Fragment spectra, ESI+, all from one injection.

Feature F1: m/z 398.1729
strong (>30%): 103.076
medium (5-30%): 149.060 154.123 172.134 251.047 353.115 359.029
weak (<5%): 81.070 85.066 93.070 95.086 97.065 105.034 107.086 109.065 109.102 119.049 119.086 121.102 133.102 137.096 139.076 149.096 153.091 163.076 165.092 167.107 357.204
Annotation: Ranked ion formulas (unconfirmed): C24H25NNaO3+, score 0.55; C19H29NO6P+, score 0.10. The first would be C24H25NO3 as [M+Na]+. Assuming C24H25NNaO3+: peaks explained: 353.115 C22H18NaO3+, 172.134 C9H18NO2+, 167.107 C10H15O2+, 163.076 C10H11O2+, 154.123 C9H16NO+, 149.096 C10H13O+, 149.060 C9H9O2+, 109.102 C8H13+, 107.086 C8H11+, 103.076 C5H11O2+. Precursor loses C2H7N to 353.115. Retention time: 9.0 min.

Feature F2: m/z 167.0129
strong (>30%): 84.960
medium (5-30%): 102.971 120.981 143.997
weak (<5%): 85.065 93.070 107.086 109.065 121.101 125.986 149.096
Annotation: Reads as inorganic or metal-containing ion. Retention time: 9.0 min.

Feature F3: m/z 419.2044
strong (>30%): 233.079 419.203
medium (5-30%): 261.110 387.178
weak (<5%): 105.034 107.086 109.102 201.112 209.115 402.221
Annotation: Ranked ion formulas (unconfirmed): C16H36O10P+, score 0.49; C21H32NaO7+, score 0.44. Precursor loses CH4O to 387.178. Retention time: 9.7 min.

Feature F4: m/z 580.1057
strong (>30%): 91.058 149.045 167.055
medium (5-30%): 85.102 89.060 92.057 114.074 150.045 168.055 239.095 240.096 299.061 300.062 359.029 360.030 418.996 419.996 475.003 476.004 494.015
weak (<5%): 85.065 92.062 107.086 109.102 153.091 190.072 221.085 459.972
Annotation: Low-mass fragments fit 168.055 C10H6N3+, 89.060 C4H9O2+, 85.102 C6H13+. Retention time: 11.3 min.

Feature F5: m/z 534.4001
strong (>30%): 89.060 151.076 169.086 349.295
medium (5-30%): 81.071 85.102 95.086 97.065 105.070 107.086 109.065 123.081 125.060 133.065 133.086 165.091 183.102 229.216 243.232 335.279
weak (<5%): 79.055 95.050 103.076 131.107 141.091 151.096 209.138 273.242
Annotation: Ion formula probably C28H56NO8+. Retention time: 11.0 min.
Peak formulas, by exact mass: 81.071 C6H9+; 85.102 C6H13+; 95.050 C6H7O+; 95.086 C7H11+; 97.065 C6H9O+; 105.070 C8H9+; 107.086 C8H11+; 109.065 C7H9O+; 123.081 C8H11O+; 125.060 C7H9O2+; 133.065 C9H9O+; 141.091 C8H13O2+; 151.076 C9H11O2+; 151.096 C6H15O4+; 165.091 C10H13O2+; 169.086 C9H13O3+; 183.102 C10H15O3+; 209.138 C9H21O5+; 229.216 C14H29O2+; 243.232 C15H31O2+; 335.279 C18H39O5+; 349.295 C19H41O5+

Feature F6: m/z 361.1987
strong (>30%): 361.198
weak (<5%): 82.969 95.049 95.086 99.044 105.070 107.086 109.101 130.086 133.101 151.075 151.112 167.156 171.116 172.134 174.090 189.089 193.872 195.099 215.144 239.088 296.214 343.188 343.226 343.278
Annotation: Ion formula probably C19H30NaO5+. Another ion of the same compound would help confirm this. Retention time: 9.0 min.
Peak formulas, by exact mass: 95.049 C6H7O+; 95.086 C7H11+; 99.044 C5H7O2+; 105.070 C8H9+; 107.086 C8H11+; 109.101 C8H13+; 133.101 C10H13+; 151.075 C9H11O2+; 151.112 C10H15O+; 189.089 C10H14NaO2+; 215.144 C15H19O+; 343.188 C19H28NaO4+ (H2O lost); 361.198 precursor

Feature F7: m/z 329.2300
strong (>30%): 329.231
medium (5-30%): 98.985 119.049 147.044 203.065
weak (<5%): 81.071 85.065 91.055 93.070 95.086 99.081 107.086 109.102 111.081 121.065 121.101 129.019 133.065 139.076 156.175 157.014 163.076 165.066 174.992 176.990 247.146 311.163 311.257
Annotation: Composition C16H34NaO5+; not identified further. Another ion of the same compound would help confirm this. Retention time: 9.5 min.

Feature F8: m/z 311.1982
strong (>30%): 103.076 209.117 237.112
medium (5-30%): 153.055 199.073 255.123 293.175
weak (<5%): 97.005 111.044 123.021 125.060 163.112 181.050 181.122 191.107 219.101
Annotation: Ion formula probably C19H28NaO2+. Another ion of the same compound would help confirm this. Much of the strong signal is not assigned to this ion. Retention time: 9.1 min.

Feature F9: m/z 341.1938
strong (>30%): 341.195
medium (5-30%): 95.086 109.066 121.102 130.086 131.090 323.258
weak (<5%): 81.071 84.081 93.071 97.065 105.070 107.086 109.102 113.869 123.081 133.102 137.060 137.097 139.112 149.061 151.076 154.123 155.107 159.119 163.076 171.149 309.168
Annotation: Precursor loses CH4O to 309.168. Low-mass fragments fit 154.123 C9H16NO+, 139.112 C9H15O+, 137.097 C9H13O+, 133.102 C10H13+, 123.081 C8H11O+, 121.102 C9H13+, 109.102 C8H13+, 109.066 C7H9O+, 107.086 C8H11+, 105.070 C8H9+, 97.065 C6H9O+, 95.086 C7H11+, 93.071 C7H9+, 84.081 C5H10N+, 81.071 C6H9+. Commonly read as 84.081 (lysine or pipecolate immonium), though other structures fit. Retention time: 8.9 min.

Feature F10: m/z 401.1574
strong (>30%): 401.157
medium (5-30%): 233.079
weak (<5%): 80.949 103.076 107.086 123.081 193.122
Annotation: Ion C20H26NaO7+, likely [M+Na]+ of C20H26O7; structure open. Retention time: 8.6 min.
Peak formulas, by exact mass: 233.079 C11H14NaO4+; 401.157 precursor

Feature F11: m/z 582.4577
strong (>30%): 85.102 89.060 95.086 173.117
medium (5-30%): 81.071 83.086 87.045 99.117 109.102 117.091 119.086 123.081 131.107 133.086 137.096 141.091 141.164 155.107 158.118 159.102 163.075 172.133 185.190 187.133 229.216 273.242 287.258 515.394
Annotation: Ion formula probably C30H64NO9+. Retention time: 10.9 min.
Peak formulas, by exact mass: 81.071 C6H9+; 83.086 C6H11+; 85.102 C6H13+; 87.045 C4H7O2+; 89.060 C4H9O2+; 95.086 C7H11+; 99.117 C7H15+; 109.102 C8H13+; 117.091 C6H13O2+; 119.086 C9H11+; 123.081 C8H11O+; 131.107 C7H15O2+; 133.086 C6H13O3+; 137.096 C9H13O+; 141.091 C8H13O2+; 141.164 C10H21+; 155.107 C9H15O2+; 158.118 C8H16NO2+; 159.102 C8H15O3+; 163.075 C10H11O2+; 172.133 C9H18NO2+; 173.117 C9H17O3+; 185.190 C12H25O+; 187.133 C10H19O3+; 229.216 C14H29O2+; 273.242 C16H33O3+; 287.258 C17H35O3+; 515.394 C29H55O7+ (CH9NO2 lost)

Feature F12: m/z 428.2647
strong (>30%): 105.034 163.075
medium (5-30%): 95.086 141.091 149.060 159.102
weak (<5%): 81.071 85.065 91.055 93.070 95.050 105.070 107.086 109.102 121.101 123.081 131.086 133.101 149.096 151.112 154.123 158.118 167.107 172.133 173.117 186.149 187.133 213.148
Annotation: Ion C22H38NO7+, likely [M+NH4]+ of C22H34O7; structure open. Retention time: 9.9 min.
Peak formulas, by exact mass: 95.086 C7H11+; 105.034 C7H5O+; 123.081 C8H11O+; 141.091 C8H13O2+; 149.060 C9H9O2+; 158.118 C8H16NO2+; 159.102 C8H15O3+; 163.075 C10H11O2+; 173.117 C9H17O3+

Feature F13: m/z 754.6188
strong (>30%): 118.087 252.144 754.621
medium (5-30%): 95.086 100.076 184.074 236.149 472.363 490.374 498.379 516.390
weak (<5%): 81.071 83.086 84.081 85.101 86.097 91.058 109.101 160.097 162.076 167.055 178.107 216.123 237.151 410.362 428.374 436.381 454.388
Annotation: Ranked ion formulas (unconfirmed): C44H84NO8+, score 0.86. The first would be C44H83NO8 as [M+H]+. Assuming C44H84NO8+: main product ions: 516.390 C28H54NO7+, 498.379 C28H52NO6+, 490.374 C26H52NO7+, 472.363 C26H50NO6+, 454.388 C27H52NO4+, 428.374 C25H50NO4+, 252.144 C10H22NO6+, 236.149 C10H22NO5+, 216.123 C10H18NO4+, 118.087 C5H12NO2+, 100.076 C5H10NO+, 95.086 C7H11+. Retention time: 10.6 min.

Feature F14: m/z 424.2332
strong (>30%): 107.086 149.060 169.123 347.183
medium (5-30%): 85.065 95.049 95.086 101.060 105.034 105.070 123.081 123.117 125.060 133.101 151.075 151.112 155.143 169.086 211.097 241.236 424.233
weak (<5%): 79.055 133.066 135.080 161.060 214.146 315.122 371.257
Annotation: Ion formula probably C22H34NO7+. Retention time: 8.6 min.
Peak formulas, by exact mass: 79.055 C6H7+; 85.065 C5H9O+; 95.049 C6H7O+; 95.086 C7H11+; 101.060 C5H9O2+; 105.034 C7H5O+; 105.070 C8H9+; 107.086 C8H11+; 123.081 C8H11O+; 123.117 C9H15+; 125.060 C7H9O2+; 133.066 C9H9O+; 133.101 C10H13+; 135.080 C9H11O+; 149.060 C9H9O2+; 151.075 C9H11O2+; 151.112 C10H15O+; 155.143 C10H19O+; 161.060 C10H9O2+; 169.086 C9H13O3+; 169.123 C10H17O2+; 211.097 C11H15O4+; 424.233 precursor

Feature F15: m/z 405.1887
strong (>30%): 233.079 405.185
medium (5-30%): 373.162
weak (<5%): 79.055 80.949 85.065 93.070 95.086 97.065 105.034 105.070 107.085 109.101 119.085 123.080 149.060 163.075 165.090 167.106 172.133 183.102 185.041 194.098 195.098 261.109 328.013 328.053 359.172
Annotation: Unknown. Retention time: 9.2 min.

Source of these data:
MS platform: Q Exactive
Study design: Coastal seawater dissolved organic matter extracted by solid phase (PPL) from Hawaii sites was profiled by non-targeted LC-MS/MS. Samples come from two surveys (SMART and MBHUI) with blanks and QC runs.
Sample: run type: blank
Title: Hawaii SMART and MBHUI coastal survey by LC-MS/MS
Tags: DOM, Hawaii, Non-targeted LC-MS/MS
